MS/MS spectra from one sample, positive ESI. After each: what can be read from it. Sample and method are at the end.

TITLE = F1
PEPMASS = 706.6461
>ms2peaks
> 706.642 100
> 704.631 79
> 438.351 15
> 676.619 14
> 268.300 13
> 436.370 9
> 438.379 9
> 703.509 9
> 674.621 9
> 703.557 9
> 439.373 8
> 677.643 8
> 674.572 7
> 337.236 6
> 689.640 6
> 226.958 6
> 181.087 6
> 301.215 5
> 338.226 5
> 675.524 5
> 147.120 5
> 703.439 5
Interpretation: Precursor loses CH4O to 674.621. Formula candidates: C48H84NO2+ 0.50. Retention time: 9.3 min.

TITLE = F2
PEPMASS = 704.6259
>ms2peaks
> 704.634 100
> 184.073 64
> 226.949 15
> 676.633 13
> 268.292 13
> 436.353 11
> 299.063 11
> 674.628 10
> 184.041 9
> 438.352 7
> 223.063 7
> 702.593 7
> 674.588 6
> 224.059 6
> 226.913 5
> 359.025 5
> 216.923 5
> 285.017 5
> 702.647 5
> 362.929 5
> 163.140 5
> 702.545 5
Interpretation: Precursor loses CO to 676.633. Retention time: 8.7 min.

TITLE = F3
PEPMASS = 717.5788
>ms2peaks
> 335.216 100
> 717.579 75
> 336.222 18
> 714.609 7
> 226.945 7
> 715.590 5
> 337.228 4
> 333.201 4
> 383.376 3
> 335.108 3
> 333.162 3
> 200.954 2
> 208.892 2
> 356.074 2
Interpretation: Tentative composition C44H78NO6+. What was isolated is the M+1 isotope of that ion. Retention time: 9.5 min.

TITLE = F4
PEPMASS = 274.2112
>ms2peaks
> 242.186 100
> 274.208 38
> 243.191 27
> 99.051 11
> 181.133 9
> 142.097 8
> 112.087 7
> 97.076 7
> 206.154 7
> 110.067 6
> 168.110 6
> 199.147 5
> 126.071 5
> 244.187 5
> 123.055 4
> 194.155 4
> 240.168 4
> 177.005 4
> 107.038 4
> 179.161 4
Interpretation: Precursor loses CH4O to 242.186. Small ions: 97.076 C5H9N2+. Formula candidates: C13H28N3O3+ 0.10. Retention time: 3.4 min.

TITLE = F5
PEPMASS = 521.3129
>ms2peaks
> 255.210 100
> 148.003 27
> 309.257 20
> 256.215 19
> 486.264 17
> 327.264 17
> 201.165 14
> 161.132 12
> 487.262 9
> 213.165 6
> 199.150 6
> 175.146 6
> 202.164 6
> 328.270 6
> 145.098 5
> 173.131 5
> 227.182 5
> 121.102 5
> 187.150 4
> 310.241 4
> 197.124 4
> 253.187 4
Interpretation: Tentative composition C29H46NO5S+. What was isolated is the M+1 isotope of that ion. Retention time: 4.9 min.

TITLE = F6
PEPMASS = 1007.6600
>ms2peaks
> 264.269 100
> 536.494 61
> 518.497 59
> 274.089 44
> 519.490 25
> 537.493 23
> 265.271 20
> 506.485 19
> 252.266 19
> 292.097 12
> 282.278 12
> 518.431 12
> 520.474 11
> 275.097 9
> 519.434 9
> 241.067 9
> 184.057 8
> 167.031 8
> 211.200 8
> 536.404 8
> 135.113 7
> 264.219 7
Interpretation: Tentative composition C51H95N2O17+. Retention time: 6.7 min.
Structure candidates for C51H94N2O17 [M+H]+, most likely first: GM4 t18:0/16:1, CCCCCCCCCC=CCCCCC(=O)NC(COC1OC(CO)C(O)C(OC2(C(=O)O)CC(O)C(NC(C)=O)C(C(O)C(O)CO)O2)C1O)C(O)C(O)CCCCCCCCCCCCCC 33%; not listed 67%
Peak assignments: 135.113 = C5H15N2O2+; 167.031 = C3H7N2O6+; 241.067 = C6H13N2O8+; 252.266 = C17H34N+; 264.269 = C18H34N+; 275.097 = C8H19O10+; 282.278 = C18H36NO+; 292.097 = C18H14NO3+; 518.497 = C34H64NO2+

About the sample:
Source given for the study: animalia
Instrument: maXis
Preparation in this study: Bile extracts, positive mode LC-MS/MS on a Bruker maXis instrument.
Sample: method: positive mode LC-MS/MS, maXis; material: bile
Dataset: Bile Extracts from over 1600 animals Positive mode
